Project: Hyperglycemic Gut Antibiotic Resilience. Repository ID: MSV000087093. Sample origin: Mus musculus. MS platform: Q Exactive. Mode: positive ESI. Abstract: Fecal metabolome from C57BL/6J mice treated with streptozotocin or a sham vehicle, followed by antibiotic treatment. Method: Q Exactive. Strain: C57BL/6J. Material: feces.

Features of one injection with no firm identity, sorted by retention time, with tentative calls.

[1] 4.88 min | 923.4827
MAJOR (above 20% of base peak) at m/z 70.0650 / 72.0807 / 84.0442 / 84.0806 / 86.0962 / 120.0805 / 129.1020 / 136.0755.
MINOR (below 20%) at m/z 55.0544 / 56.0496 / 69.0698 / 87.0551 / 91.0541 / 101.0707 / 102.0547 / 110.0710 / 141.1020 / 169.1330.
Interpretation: Low-mass fragments fit 141.1020 C7H13N2O+, 136.0755 C8H10NO+, 129.1020 C6H13N2O+, 120.0805 C8H10N+, 110.0710 C5H8N3+, 102.0547 C4H8NO2+, 101.0707 C4H9N2O+, 91.0541 C7H7+, 87.0551 C3H7N2O+, 86.0962 C5H12N+, 84.0806 C5H10N+, 84.0442 C4H6NO+, 72.0807 C4H10N+, 70.0650 C4H8N+, 69.0698 C5H9+, 56.0496 C3H6N+, 55.0544 C4H7+. Often a marker: 136.0755 (tyrosine immonium), 120.0805 (phenylalanine immonium), 110.0710 (histidine immonium); isomers are possible. No formula scored well. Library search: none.

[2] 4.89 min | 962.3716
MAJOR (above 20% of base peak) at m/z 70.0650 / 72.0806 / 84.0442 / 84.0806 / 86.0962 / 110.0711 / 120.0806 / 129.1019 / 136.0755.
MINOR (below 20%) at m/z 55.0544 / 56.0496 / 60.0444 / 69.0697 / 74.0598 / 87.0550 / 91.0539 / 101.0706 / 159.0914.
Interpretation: Low-mass fragments fit 159.0914 C10H11N2+, 136.0755 C8H10NO+, 129.1019 C6H13N2O+, 120.0806 C8H10N+, 110.0711 C5H8N3+, 101.0706 C4H9N2O+, 91.0539 C7H7+, 87.0550 C3H7N2O+, 86.0962 C5H12N+, 84.0806 C5H10N+, 84.0442 C4H6NO+, 74.0598 C3H8NO+, 72.0806 C4H10N+, 70.0650 C4H8N+, 69.0697 C5H9+, 60.0444 C2H6NO+, 56.0496 C3H6N+, 55.0544 C4H7+. Often a marker: 136.0755 (tyrosine immonium), 120.0806 (phenylalanine immonium), 110.0711 (histidine immonium); isomers are possible. No formula scored well. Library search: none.

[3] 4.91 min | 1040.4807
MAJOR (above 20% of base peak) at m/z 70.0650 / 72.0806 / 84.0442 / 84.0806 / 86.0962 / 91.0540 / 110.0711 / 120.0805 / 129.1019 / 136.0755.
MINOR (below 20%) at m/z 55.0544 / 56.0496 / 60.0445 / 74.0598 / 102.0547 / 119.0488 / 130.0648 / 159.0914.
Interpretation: Low-mass fragments fit 159.0914 C10H11N2+, 136.0755 C8H10NO+, 130.0648 C9H8N+, 129.1019 C6H13N2O+, 120.0805 C8H10N+, 110.0711 C5H8N3+, 102.0547 C4H8NO2+, 91.0540 C7H7+, 86.0962 C5H12N+, 84.0806 C5H10N+, 84.0442 C4H6NO+, 74.0598 C3H8NO+, 72.0806 C4H10N+, 70.0650 C4H8N+, 60.0445 C2H6NO+, 56.0496 C3H6N+, 55.0544 C4H7+. Often a marker: 159.0914 (tryptophan immonium), 136.0755 (tyrosine immonium), 120.0805 (phenylalanine immonium); isomers are possible. No formula scored well. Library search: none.

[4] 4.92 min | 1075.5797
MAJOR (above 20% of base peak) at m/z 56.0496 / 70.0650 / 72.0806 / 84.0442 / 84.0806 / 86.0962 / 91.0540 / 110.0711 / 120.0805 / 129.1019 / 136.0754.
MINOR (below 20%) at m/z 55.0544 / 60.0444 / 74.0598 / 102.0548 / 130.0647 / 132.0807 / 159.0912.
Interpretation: Low-mass fragments fit 159.0912 C10H11N2+, 136.0754 C8H10NO+, 132.0807 C9H10N+, 130.0647 C9H8N+, 129.1019 C6H13N2O+, 120.0805 C8H10N+, 110.0711 C5H8N3+, 102.0548 C4H8NO2+, 91.0540 C7H7+, 86.0962 C5H12N+, 84.0806 C5H10N+, 84.0442 C4H6NO+, 74.0598 C3H8NO+, 72.0806 C4H10N+, 70.0650 C4H8N+, 60.0444 C2H6NO+, 56.0496 C3H6N+, 55.0544 C4H7+. Often a marker: 159.0912 (tryptophan immonium), 136.0754 (tyrosine immonium), 120.0805 (phenylalanine immonium); isomers are possible. No formula scored well. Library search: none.

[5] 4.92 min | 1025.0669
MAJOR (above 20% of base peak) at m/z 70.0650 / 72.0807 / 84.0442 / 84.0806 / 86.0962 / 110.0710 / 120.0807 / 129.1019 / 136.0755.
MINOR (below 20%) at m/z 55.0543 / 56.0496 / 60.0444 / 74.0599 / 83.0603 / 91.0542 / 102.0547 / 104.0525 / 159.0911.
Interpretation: Low-mass fragments fit 159.0911 C10H11N2+, 136.0755 C8H10NO+, 129.1019 C6H13N2O+, 120.0807 C8H10N+, 110.0710 C5H8N3+, 102.0547 C4H8NO2+, 91.0542 C7H7+, 86.0962 C5H12N+, 84.0806 C5H10N+, 84.0442 C4H6NO+, 83.0603 C4H7N2+, 74.0599 C3H8NO+, 72.0807 C4H10N+, 70.0650 C4H8N+, 60.0444 C2H6NO+, 56.0496 C3H6N+, 55.0543 C4H7+. Often a marker: 136.0755 (tyrosine immonium), 120.0807 (phenylalanine immonium), 110.0710 (histidine immonium); isomers are possible. No formula scored well. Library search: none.

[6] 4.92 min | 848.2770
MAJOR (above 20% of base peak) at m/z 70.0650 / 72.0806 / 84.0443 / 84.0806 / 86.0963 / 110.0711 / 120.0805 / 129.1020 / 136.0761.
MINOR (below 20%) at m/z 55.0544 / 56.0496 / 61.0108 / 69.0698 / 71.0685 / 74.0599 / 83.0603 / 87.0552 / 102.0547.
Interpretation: Low-mass fragments fit 136.0761 C8H10NO+, 129.1020 C6H13N2O+, 120.0805 C8H10N+, 110.0711 C5H8N3+, 102.0547 C4H8NO2+, 87.0552 C3H7N2O+, 86.0963 C5H12N+, 84.0806 C5H10N+, 84.0443 C4H6NO+, 83.0603 C4H7N2+, 74.0599 C3H8NO+, 72.0806 C4H10N+, 70.0650 C4H8N+, 69.0698 C5H9+, 56.0496 C3H6N+, 55.0544 C4H7+. Often a marker: 136.0761 (tyrosine immonium), 120.0805 (phenylalanine immonium), 110.0711 (histidine immonium); isomers are possible. No formula scored well. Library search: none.

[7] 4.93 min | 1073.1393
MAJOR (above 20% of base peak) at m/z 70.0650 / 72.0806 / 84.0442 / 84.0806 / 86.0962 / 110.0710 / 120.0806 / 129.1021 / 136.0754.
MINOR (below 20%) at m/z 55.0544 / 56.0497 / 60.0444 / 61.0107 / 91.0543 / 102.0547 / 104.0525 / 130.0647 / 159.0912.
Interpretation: Low-mass fragments fit 159.0912 C10H11N2+, 136.0754 C8H10NO+, 130.0647 C9H8N+, 129.1021 C6H13N2O+, 120.0806 C8H10N+, 110.0710 C5H8N3+, 102.0547 C4H8NO2+, 91.0543 C7H7+, 86.0962 C5H12N+, 84.0806 C5H10N+, 84.0442 C4H6NO+, 72.0806 C4H10N+, 70.0650 C4H8N+, 60.0444 C2H6NO+, 56.0497 C3H6N+, 55.0544 C4H7+. Often a marker: 136.0754 (tyrosine immonium), 120.0806 (phenylalanine immonium), 110.0710 (histidine immonium); isomers are possible. No formula scored well. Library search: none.

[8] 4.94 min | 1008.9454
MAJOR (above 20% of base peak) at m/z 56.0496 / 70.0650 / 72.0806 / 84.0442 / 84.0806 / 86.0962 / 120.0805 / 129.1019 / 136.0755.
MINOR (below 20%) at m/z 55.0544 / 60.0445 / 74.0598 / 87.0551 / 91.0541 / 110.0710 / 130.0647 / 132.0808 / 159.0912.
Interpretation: Low-mass fragments fit 159.0912 C10H11N2+, 136.0755 C8H10NO+, 132.0808 C9H10N+, 130.0647 C9H8N+, 129.1019 C6H13N2O+, 120.0805 C8H10N+, 110.0710 C5H8N3+, 91.0541 C7H7+, 87.0551 C3H7N2O+, 86.0962 C5H12N+, 84.0806 C5H10N+, 84.0442 C4H6NO+, 74.0598 C3H8NO+, 72.0806 C4H10N+, 70.0650 C4H8N+, 60.0445 C2H6NO+, 56.0496 C3H6N+, 55.0544 C4H7+. Often a marker: 159.0912 (tryptophan immonium), 136.0755 (tyrosine immonium), 120.0805 (phenylalanine immonium); isomers are possible. No formula scored well. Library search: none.

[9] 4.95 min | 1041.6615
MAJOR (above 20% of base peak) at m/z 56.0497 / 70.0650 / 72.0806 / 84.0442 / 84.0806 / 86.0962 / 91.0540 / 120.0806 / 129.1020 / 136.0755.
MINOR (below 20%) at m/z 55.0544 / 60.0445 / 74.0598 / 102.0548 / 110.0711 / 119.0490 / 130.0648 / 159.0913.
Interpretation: Low-mass fragments fit 159.0913 C10H11N2+, 136.0755 C8H10NO+, 130.0648 C9H8N+, 129.1020 C6H13N2O+, 120.0806 C8H10N+, 110.0711 C5H8N3+, 102.0548 C4H8NO2+, 91.0540 C7H7+, 86.0962 C5H12N+, 84.0806 C5H10N+, 84.0442 C4H6NO+, 74.0598 C3H8NO+, 72.0806 C4H10N+, 70.0650 C4H8N+, 60.0445 C2H6NO+, 56.0497 C3H6N+, 55.0544 C4H7+. Often a marker: 159.0913 (tryptophan immonium), 136.0755 (tyrosine immonium), 120.0806 (phenylalanine immonium); isomers are possible. No formula scored well. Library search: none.

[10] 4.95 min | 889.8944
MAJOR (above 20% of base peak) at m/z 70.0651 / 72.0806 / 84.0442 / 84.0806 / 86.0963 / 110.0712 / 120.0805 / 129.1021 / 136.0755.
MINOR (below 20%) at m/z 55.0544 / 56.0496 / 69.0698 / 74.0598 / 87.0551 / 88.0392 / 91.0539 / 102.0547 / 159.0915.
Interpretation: Low-mass fragments fit 159.0915 C10H11N2+, 136.0755 C8H10NO+, 129.1021 C6H13N2O+, 120.0805 C8H10N+, 110.0712 C5H8N3+, 102.0547 C4H8NO2+, 91.0539 C7H7+, 88.0392 C3H6NO2+, 87.0551 C3H7N2O+, 86.0963 C5H12N+, 84.0806 C5H10N+, 84.0442 C4H6NO+, 74.0598 C3H8NO+, 72.0806 C4H10N+, 70.0651 C4H8N+, 69.0698 C5H9+, 56.0496 C3H6N+, 55.0544 C4H7+. Often a marker: 136.0755 (tyrosine immonium), 120.0805 (phenylalanine immonium), 110.0712 (histidine immonium); isomers are possible. No formula scored well. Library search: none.

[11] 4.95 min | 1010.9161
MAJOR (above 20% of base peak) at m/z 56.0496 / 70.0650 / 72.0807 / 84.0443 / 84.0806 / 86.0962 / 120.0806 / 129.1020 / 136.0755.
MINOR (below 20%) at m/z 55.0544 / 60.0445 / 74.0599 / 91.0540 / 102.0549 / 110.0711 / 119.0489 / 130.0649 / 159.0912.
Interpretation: Low-mass fragments fit 159.0912 C10H11N2+, 136.0755 C8H10NO+, 130.0649 C9H8N+, 129.1020 C6H13N2O+, 120.0806 C8H10N+, 110.0711 C5H8N3+, 102.0549 C4H8NO2+, 91.0540 C7H7+, 86.0962 C5H12N+, 84.0806 C5H10N+, 84.0443 C4H6NO+, 74.0599 C3H8NO+, 72.0807 C4H10N+, 70.0650 C4H8N+, 60.0445 C2H6NO+, 56.0496 C3H6N+, 55.0544 C4H7+. Often a marker: 159.0912 (tryptophan immonium), 136.0755 (tyrosine immonium), 120.0806 (phenylalanine immonium); isomers are possible. No formula scored well. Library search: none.

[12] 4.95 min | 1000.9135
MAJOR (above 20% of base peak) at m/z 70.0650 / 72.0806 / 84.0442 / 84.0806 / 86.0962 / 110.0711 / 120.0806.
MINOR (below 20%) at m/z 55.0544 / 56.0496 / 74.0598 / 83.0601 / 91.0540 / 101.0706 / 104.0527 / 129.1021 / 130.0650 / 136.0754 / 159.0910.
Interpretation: Low-mass fragments fit 159.0910 C10H11N2+, 136.0754 C8H10NO+, 130.0650 C9H8N+, 129.1021 C6H13N2O+, 120.0806 C8H10N+, 110.0711 C5H8N3+, 101.0706 C4H9N2O+, 91.0540 C7H7+, 86.0962 C5H12N+, 84.0806 C5H10N+, 84.0442 C4H6NO+, 83.0601 C4H7N2+, 74.0598 C3H8NO+, 72.0806 C4H10N+, 70.0650 C4H8N+, 56.0496 C3H6N+, 55.0544 C4H7+. Often a marker: 136.0754 (tyrosine immonium), 120.0806 (phenylalanine immonium), 110.0711 (histidine immonium); isomers are possible. No formula scored well. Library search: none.

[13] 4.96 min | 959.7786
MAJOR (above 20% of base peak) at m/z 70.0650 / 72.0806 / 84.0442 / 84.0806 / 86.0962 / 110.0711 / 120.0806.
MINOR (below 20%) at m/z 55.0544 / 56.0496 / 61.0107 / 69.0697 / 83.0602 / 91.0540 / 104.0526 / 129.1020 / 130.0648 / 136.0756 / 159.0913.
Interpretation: Low-mass fragments fit 159.0913 C10H11N2+, 136.0756 C8H10NO+, 130.0648 C9H8N+, 129.1020 C6H13N2O+, 120.0806 C8H10N+, 110.0711 C5H8N3+, 91.0540 C7H7+, 86.0962 C5H12N+, 84.0806 C5H10N+, 84.0442 C4H6NO+, 83.0602 C4H7N2+, 72.0806 C4H10N+, 70.0650 C4H8N+, 69.0697 C5H9+, 56.0496 C3H6N+, 55.0544 C4H7+. Often a marker: 136.0756 (tyrosine immonium), 120.0806 (phenylalanine immonium), 110.0711 (histidine immonium); isomers are possible. No formula scored well. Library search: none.

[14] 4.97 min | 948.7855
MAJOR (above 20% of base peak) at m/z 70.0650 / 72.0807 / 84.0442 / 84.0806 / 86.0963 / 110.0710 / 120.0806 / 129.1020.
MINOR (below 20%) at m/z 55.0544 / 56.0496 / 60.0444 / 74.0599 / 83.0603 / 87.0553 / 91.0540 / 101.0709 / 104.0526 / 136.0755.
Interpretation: Low-mass fragments fit 136.0755 C8H10NO+, 129.1020 C6H13N2O+, 120.0806 C8H10N+, 110.0710 C5H8N3+, 101.0709 C4H9N2O+, 91.0540 C7H7+, 87.0553 C3H7N2O+, 86.0963 C5H12N+, 84.0806 C5H10N+, 84.0442 C4H6NO+, 83.0603 C4H7N2+, 74.0599 C3H8NO+, 72.0807 C4H10N+, 70.0650 C4H8N+, 60.0444 C2H6NO+, 56.0496 C3H6N+, 55.0544 C4H7+. Often a marker: 136.0755 (tyrosine immonium), 120.0806 (phenylalanine immonium), 110.0710 (histidine immonium); isomers are possible. No formula scored well. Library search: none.

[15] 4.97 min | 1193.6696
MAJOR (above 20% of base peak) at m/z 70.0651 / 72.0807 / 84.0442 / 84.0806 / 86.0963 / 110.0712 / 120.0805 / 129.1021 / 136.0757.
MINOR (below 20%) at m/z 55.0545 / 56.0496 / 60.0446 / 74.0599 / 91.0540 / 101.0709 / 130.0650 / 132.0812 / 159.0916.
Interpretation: Low-mass fragments fit 159.0916 C10H11N2+, 136.0757 C8H10NO+, 132.0812 C9H10N+, 130.0650 C9H8N+, 129.1021 C6H13N2O+, 120.0805 C8H10N+, 101.0709 C4H9N2O+, 91.0540 C7H7+, 86.0963 C5H12N+, 84.0806 C5H10N+, 84.0442 C4H6NO+, 74.0599 C3H8NO+, 72.0807 C4H10N+, 70.0651 C4H8N+, 60.0446 C2H6NO+, 56.0496 C3H6N+, 55.0545 C4H7+. Often a marker: 136.0757 (tyrosine immonium), 120.0805 (phenylalanine immonium), 86.0963 (leucine or isoleucine immonium); isomers are possible. No formula scored well. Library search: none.

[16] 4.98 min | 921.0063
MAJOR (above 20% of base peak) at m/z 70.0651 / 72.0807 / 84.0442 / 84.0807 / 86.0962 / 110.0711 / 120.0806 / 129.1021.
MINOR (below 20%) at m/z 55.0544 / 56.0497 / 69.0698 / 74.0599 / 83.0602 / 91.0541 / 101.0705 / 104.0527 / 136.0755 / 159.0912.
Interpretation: Low-mass fragments fit 159.0912 C10H11N2+, 136.0755 C8H10NO+, 129.1021 C6H13N2O+, 120.0806 C8H10N+, 110.0711 C5H8N3+, 101.0705 C4H9N2O+, 91.0541 C7H7+, 86.0962 C5H12N+, 84.0807 C5H10N+, 84.0442 C4H6NO+, 83.0602 C4H7N2+, 74.0599 C3H8NO+, 72.0807 C4H10N+, 70.0651 C4H8N+, 69.0698 C5H9+, 56.0497 C3H6N+, 55.0544 C4H7+. Often a marker: 136.0755 (tyrosine immonium), 120.0806 (phenylalanine immonium), 110.0711 (histidine immonium); isomers are possible. No formula scored well. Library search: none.

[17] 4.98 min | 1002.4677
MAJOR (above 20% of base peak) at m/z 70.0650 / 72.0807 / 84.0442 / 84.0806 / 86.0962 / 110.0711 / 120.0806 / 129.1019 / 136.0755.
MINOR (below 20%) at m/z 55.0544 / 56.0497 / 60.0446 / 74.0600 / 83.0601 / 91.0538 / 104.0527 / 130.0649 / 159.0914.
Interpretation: Low-mass fragments fit 159.0914 C10H11N2+, 136.0755 C8H10NO+, 130.0649 C9H8N+, 129.1019 C6H13N2O+, 120.0806 C8H10N+, 110.0711 C5H8N3+, 91.0538 C7H7+, 86.0962 C5H12N+, 84.0806 C5H10N+, 84.0442 C4H6NO+, 83.0601 C4H7N2+, 74.0600 C3H8NO+, 72.0807 C4H10N+, 70.0650 C4H8N+, 60.0446 C2H6NO+, 56.0497 C3H6N+, 55.0544 C4H7+. Often a marker: 136.0755 (tyrosine immonium), 120.0806 (phenylalanine immonium), 110.0711 (histidine immonium); isomers are possible. No formula scored well. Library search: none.

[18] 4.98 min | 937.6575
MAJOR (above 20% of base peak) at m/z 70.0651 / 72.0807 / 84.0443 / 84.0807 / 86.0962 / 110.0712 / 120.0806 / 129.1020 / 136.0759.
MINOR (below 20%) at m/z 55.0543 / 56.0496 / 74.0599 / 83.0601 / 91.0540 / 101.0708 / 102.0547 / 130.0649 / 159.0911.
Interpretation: Low-mass fragments fit 159.0911 C10H11N2+, 136.0759 C8H10NO+, 130.0649 C9H8N+, 129.1020 C6H13N2O+, 120.0806 C8H10N+, 102.0547 C4H8NO2+, 101.0708 C4H9N2O+, 91.0540 C7H7+, 86.0962 C5H12N+, 84.0807 C5H10N+, 84.0443 C4H6NO+, 83.0601 C4H7N2+, 74.0599 C3H8NO+, 72.0807 C4H10N+, 70.0651 C4H8N+, 56.0496 C3H6N+, 55.0543 C4H7+. Often a marker: 136.0759 (tyrosine immonium), 120.0806 (phenylalanine immonium), 86.0962 (leucine or isoleucine immonium); isomers are possible. No formula scored well. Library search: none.

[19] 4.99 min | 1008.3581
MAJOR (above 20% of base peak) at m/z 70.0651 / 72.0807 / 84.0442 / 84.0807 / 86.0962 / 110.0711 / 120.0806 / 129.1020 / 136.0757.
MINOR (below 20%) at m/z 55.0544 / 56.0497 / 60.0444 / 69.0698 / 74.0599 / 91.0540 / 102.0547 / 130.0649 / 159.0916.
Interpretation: Low-mass fragments fit 159.0916 C10H11N2+, 136.0757 C8H10NO+, 130.0649 C9H8N+, 129.1020 C6H13N2O+, 120.0806 C8H10N+, 110.0711 C5H8N3+, 102.0547 C4H8NO2+, 91.0540 C7H7+, 86.0962 C5H12N+, 84.0807 C5H10N+, 84.0442 C4H6NO+, 74.0599 C3H8NO+, 72.0807 C4H10N+, 70.0651 C4H8N+, 69.0698 C5H9+, 60.0444 C2H6NO+, 56.0497 C3H6N+, 55.0544 C4H7+. Often a marker: 136.0757 (tyrosine immonium), 120.0806 (phenylalanine immonium), 110.0711 (histidine immonium); isomers are possible. No formula scored well. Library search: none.

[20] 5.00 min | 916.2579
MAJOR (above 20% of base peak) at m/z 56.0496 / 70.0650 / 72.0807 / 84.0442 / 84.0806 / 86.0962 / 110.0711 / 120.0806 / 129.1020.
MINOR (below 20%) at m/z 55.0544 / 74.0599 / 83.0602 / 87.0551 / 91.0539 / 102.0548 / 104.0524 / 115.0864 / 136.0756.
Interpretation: Low-mass fragments fit 136.0756 C8H10NO+, 129.1020 C6H13N2O+, 120.0806 C8H10N+, 115.0864 C5H11N2O+, 110.0711 C5H8N3+, 102.0548 C4H8NO2+, 91.0539 C7H7+, 87.0551 C3H7N2O+, 86.0962 C5H12N+, 84.0806 C5H10N+, 84.0442 C4H6NO+, 83.0602 C4H7N2+, 74.0599 C3H8NO+, 72.0807 C4H10N+, 70.0650 C4H8N+, 56.0496 C3H6N+, 55.0544 C4H7+. Often a marker: 136.0756 (tyrosine immonium), 120.0806 (phenylalanine immonium), 110.0711 (histidine immonium); isomers are possible. No formula scored well. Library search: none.

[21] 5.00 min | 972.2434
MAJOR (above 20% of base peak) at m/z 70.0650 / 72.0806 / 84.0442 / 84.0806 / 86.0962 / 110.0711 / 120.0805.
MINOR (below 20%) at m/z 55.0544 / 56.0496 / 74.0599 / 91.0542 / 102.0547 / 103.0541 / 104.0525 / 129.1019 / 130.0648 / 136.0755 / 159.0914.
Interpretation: Low-mass fragments fit 159.0914 C10H11N2+, 136.0755 C8H10NO+, 130.0648 C9H8N+, 129.1019 C6H13N2O+, 120.0805 C8H10N+, 110.0711 C5H8N3+, 103.0541 C8H7+, 102.0547 C4H8NO2+, 91.0542 C7H7+, 86.0962 C5H12N+, 84.0806 C5H10N+, 84.0442 C4H6NO+, 74.0599 C3H8NO+, 72.0806 C4H10N+, 70.0650 C4H8N+, 56.0496 C3H6N+, 55.0544 C4H7+. Often a marker: 136.0755 (tyrosine immonium), 120.0805 (phenylalanine immonium), 110.0711 (histidine immonium); isomers are possible. No formula scored well. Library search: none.

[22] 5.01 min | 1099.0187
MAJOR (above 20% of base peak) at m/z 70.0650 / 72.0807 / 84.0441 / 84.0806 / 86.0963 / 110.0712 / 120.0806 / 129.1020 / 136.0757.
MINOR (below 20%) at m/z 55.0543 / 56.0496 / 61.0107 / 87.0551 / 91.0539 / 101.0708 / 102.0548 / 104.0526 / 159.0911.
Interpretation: Low-mass fragments fit 159.0911 C10H11N2+, 136.0757 C8H10NO+, 129.1020 C6H13N2O+, 120.0806 C8H10N+, 102.0548 C4H8NO2+, 101.0708 C4H9N2O+, 91.0539 C7H7+, 87.0551 C3H7N2O+, 86.0963 C5H12N+, 84.0806 C5H10N+, 84.0441 C4H6NO+, 72.0807 C4H10N+, 70.0650 C4H8N+, 56.0496 C3H6N+, 55.0543 C4H7+. Often a marker: 136.0757 (tyrosine immonium), 120.0806 (phenylalanine immonium), 86.0963 (leucine or isoleucine immonium); isomers are possible. No formula scored well. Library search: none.

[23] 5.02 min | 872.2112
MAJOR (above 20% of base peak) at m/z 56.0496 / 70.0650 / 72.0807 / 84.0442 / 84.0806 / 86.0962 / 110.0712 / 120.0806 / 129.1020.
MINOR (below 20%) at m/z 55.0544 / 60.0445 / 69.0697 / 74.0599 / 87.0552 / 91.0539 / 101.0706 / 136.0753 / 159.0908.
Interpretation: Low-mass fragments fit 159.0908 C10H11N2+, 136.0753 C8H10NO+, 129.1020 C6H13N2O+, 120.0806 C8H10N+, 101.0706 C4H9N2O+, 91.0539 C7H7+, 87.0552 C3H7N2O+, 86.0962 C5H12N+, 84.0806 C5H10N+, 84.0442 C4H6NO+, 74.0599 C3H8NO+, 72.0807 C4H10N+, 70.0650 C4H8N+, 69.0697 C5H9+, 60.0445 C2H6NO+, 56.0496 C3H6N+, 55.0544 C4H7+. Often a marker: 136.0753 (tyrosine immonium), 120.0806 (phenylalanine immonium), 86.0962 (leucine or isoleucine immonium); isomers are possible. No formula scored well. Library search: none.

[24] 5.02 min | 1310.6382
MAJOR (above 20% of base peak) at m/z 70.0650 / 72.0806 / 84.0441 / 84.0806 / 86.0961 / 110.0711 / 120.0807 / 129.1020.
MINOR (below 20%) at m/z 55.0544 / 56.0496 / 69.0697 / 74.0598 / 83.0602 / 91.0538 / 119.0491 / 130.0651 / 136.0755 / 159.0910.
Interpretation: Low-mass fragments fit 159.0910 C10H11N2+, 136.0755 C8H10NO+, 130.0651 C9H8N+, 129.1020 C6H13N2O+, 120.0807 C8H10N+, 110.0711 C5H8N3+, 91.0538 C7H7+, 86.0961 C5H12N+, 84.0806 C5H10N+, 84.0441 C4H6NO+, 83.0602 C4H7N2+, 74.0598 C3H8NO+, 72.0806 C4H10N+, 70.0650 C4H8N+, 69.0697 C5H9+, 56.0496 C3H6N+, 55.0544 C4H7+. Often a marker: 136.0755 (tyrosine immonium), 120.0807 (phenylalanine immonium), 110.0711 (histidine immonium); isomers are possible. No formula scored well. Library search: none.

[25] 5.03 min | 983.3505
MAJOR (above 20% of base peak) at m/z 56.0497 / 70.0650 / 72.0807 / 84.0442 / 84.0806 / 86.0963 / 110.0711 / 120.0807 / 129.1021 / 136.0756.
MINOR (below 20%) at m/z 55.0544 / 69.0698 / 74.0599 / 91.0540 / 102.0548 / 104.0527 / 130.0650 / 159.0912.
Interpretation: Low-mass fragments fit 159.0912 C10H11N2+, 136.0756 C8H10NO+, 130.0650 C9H8N+, 129.1021 C6H13N2O+, 120.0807 C8H10N+, 110.0711 C5H8N3+, 102.0548 C4H8NO2+, 91.0540 C7H7+, 86.0963 C5H12N+, 84.0806 C5H10N+, 84.0442 C4H6NO+, 74.0599 C3H8NO+, 72.0807 C4H10N+, 70.0650 C4H8N+, 69.0698 C5H9+, 56.0497 C3H6N+, 55.0544 C4H7+. Often a marker: 136.0756 (tyrosine immonium), 120.0807 (phenylalanine immonium), 110.0711 (histidine immonium); isomers are possible. No formula scored well. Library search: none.
